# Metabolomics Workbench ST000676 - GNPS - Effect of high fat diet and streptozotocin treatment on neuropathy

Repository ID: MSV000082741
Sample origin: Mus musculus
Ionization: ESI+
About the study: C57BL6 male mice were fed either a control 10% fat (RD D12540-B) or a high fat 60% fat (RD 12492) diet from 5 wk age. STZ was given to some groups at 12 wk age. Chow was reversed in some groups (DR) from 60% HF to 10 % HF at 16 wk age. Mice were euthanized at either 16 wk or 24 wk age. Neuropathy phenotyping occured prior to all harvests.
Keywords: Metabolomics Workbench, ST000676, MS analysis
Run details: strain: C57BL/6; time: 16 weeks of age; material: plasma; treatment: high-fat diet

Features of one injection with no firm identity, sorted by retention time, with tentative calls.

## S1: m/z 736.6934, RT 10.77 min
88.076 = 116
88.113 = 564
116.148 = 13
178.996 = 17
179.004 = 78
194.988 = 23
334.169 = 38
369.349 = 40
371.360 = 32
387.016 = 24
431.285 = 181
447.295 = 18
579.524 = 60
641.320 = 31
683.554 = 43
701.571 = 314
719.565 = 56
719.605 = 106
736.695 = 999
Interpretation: Tentative composition C50H90NO2+. A better scan would help confirm this.

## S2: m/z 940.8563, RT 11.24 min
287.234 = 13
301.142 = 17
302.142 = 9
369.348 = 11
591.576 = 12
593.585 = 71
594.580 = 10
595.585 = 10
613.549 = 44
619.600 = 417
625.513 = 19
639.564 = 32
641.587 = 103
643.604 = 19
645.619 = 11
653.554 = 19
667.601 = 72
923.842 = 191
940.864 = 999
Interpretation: Tentative composition C61H112NO5+.

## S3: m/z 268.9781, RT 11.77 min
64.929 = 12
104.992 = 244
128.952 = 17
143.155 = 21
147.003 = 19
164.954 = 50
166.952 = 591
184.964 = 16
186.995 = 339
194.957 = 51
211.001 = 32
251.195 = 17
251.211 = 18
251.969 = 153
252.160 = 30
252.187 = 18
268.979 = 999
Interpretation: Likely inorganic or metal-containing ion. (p = 0.80)
